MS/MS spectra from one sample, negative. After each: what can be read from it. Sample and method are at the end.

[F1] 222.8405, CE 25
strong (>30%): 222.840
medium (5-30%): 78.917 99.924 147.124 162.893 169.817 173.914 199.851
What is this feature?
Reads as inorganic or metal-containing ion. This scan alone may not settle the call. Retention time: 2.0 min.

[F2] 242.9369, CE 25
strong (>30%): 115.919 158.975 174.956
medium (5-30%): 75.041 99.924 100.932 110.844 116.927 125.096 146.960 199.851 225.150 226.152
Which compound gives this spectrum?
Reads as inorganic or metal-containing ion. The spectrum may be mixed. Retention time: 1.0 min.

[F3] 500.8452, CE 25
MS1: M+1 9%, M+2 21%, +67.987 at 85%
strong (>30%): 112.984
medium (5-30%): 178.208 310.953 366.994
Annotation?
Reads as inorganic or metal-containing ion. Retention time: 0.9 min.

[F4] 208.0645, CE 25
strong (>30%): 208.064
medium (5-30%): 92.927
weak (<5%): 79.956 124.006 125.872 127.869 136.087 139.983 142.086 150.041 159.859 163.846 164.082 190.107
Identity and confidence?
Reads as inorganic or metal-containing ion. This scan alone may not settle the call. The spectrum may be mixed. Retention time: 0.8 min.

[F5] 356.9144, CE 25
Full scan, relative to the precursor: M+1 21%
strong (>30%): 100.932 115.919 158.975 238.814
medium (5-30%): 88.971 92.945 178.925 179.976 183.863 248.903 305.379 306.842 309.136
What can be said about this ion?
Reads as inorganic or metal-containing ion. Retention time: 2.1 min.

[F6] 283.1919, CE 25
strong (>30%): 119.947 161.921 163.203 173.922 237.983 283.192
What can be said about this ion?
Ion formula probably C16H27O4-. Retention time: 1.3 min.

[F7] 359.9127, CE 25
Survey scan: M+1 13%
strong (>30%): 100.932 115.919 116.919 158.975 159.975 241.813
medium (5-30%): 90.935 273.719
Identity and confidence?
Reads as inorganic or metal-containing ion. Retention time: 1.1 min.

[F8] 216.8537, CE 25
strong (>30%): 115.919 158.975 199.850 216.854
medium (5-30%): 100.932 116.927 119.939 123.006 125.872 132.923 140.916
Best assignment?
Reads as inorganic or metal-containing ion. Retention time: 1.6 min.

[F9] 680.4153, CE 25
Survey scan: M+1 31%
strong (>30%): 106.052 [C3H8NO3-] 171.102 [C9H15O3-] 229.149 241.218 [C15H29O2-] 333.855 513.798 620.392 [C31H59NO9P- (C2H4O2 lost)]
Best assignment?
Ion formula probably C33H63NO11P-. Retention time: 2.0 min.

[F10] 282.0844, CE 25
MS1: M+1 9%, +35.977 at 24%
strong (>30%): 150.041 282.085 [C10H12N5O5- (precursor)]
medium (5-30%): 112.984 146.045 [C5H8NO4- (C5H4N4O lost)] 168.027 214.048
weak (<5%): 188.033 244.065
Best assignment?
Tentatively Guanosine, Nc1nc2c(ncn2C2OC(CO)C(O)C2O)c(=O)[nH]1 or a related isomer (C10H13N5O5, [M-H]-). This scan alone may not settle the call. Retention time: 0.8 min.
Candidates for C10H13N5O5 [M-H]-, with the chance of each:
  Guanosine, Nc1nc2c(ncn2C2OC(CO)C(O)C2O)c(=O)[nH]1 (0.21)
  Crotonoside, Nc1nc(O)nc2c1ncn2C1OC(CO)C(O)C1O (0.10)
  Nc1nc2c(ncn2C2(O)COC(CO)C2O)c(=O)[nH]1 (0.03)
  none of these (0.66)

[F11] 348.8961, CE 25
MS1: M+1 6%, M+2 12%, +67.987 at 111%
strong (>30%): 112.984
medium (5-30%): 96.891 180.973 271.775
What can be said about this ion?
Reads as inorganic or metal-containing ion. Retention time: 0.9 min.

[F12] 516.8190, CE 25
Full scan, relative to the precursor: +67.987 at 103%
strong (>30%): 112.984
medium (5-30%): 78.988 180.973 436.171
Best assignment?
Reads as inorganic or metal-containing ion. Retention time: 0.9 min.

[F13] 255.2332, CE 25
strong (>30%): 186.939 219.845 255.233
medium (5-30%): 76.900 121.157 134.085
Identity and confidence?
Ion formula probably C16H31O2-. The spectrum may be mixed. Retention time: 1.8 min.

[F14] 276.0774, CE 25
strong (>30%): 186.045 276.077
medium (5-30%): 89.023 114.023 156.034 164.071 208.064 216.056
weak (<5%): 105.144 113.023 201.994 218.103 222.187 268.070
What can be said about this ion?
Precursor loses C2H4O2 to 216.056, C6H10O5 to 114.023. Retention time: 0.8 min.

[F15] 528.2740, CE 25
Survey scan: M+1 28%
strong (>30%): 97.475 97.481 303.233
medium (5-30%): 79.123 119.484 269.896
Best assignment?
Ion formula probably C26H43NO8P-. This scan alone may not settle the call. Much of the strong signal is not assigned to this ion. Retention time: 1.6 min.

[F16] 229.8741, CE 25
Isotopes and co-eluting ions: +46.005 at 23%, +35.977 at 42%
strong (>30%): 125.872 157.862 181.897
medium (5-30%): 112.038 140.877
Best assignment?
Reads as inorganic or metal-containing ion. Retention time: 2.0 min.

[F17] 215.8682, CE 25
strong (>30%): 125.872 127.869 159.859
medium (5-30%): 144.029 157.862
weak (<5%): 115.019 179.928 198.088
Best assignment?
Reads as inorganic or metal-containing ion. Retention time: 0.8 min.

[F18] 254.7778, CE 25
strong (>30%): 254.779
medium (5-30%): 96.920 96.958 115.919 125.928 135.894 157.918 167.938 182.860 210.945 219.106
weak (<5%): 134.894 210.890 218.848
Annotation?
Reads as inorganic or metal-containing ion. Retention time: 0.8 min.

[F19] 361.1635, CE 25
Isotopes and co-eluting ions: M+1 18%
strong (>30%): 221.154 [C14H21O2- (C4H5NaO4 lost)] 236.105 [C13H16O4-•] 293.177 [C17H25O4- (CHNaO2 lost)]
medium (5-30%): 115.919 117.918 291.938 361.163 [C18H26NaO6- (precursor)]
Identity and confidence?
Ion C18H26NaO6-, likely [M-H+HCOONa]- of C17H26O4; structure open. This ion alone may not settle the call. Retention time: 1.0 min.

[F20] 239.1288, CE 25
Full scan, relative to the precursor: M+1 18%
strong (>30%): 99.924 195.139 [C12H19O2- (CO2 lost)]
medium (5-30%): 101.060 154.063 [C8H10O3-•] 167.143 [C11H19O- (C2O3 lost)] 199.851 223.028 239.129 [C13H19O4- (precursor)]
Identity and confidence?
Ion C13H19O4-, likely [M-H]- of C13H20O4; structure open. This scan alone may not settle the call. Retention time: 1.1 min.
Candidates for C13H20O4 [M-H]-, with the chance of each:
  2-heptyl-4-methyl-5-oxo-2H-furan-3-carboxylic acid, CCCCCCCC1OC(=O)C(C)=C1C(=O)O (0.25)
  4-heptyl-3,3a,4,6a-tetrahydrofuro[2,3-c]furan-2,6-dione, CCCCCCCC1OC(=O)C2OC(=O)CC12 (0.06)
  none of these (0.69)

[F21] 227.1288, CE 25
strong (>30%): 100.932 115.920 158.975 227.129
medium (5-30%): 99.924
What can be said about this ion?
Reads as inorganic or metal-containing ion. The spectrum may be mixed. Retention time: 1.6 min.

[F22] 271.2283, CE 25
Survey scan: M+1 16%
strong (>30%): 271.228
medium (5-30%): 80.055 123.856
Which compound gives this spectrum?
Ion formula C16H31O3-; adduct and structure open. This scan alone may not settle the call. Retention time: 1.7 min.

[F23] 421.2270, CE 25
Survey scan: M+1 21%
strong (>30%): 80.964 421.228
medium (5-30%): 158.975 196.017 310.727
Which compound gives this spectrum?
Ion formula probably C20H37O7S-. Retention time: 1.1 min.

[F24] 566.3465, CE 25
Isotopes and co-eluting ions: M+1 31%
strong (>30%): 281.249 [C18H33O2-] 506.325 [C25H49NO7P- (C2H4O2 lost)]
medium (5-30%): 76.752 97.477 132.039 198.264 219.578
What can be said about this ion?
Probably LPC 18:1, C26H52NO7P, as [M+HCOO]-. Retention time: 1.8 min.

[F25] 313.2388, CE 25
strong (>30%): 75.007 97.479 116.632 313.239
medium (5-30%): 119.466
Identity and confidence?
Ion formula C18H33O4-; adduct and structure open. This scan alone may not settle the call. Much of the strong signal is not assigned to this ion. Retention time: 2.0 min.

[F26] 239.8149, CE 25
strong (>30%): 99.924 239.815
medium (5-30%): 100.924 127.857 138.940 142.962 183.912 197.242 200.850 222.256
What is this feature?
Reads as inorganic or metal-containing ion. Retention time: 1.2 min.

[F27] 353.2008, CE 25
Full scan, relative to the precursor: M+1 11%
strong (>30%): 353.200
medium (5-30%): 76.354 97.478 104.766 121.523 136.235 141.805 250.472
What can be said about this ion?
Ion formula probably C16H33O6S-. This ion alone may not settle the call. Retention time: 1.2 min.

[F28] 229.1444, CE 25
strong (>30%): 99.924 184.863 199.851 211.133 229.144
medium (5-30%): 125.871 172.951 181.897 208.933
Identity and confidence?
Ion formula probably C12H21O4-. This spectrum alone may not be enough to confirm it. Much of the strong signal is not assigned to this ion. The spectrum may be mixed. Retention time: 1.2 min.

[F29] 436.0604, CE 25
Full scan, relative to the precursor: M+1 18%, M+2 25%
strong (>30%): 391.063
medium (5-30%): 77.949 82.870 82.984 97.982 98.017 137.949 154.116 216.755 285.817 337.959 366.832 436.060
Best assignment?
Reads as inorganic or metal-containing ion. Retention time: 1.8 min.

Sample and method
Source: Homo sapiens
MS platform: Thermo Q Exactive Orbitrap
This injection: a blank or control run
Run details: material: renal cancer cells; medium: DMEM with 10% fetal bovine serum; strain: RCC4; method: negative ion mode; extract: methanol-chloroform lipid extraction; genotype: control shRNA (shNC)
Dataset: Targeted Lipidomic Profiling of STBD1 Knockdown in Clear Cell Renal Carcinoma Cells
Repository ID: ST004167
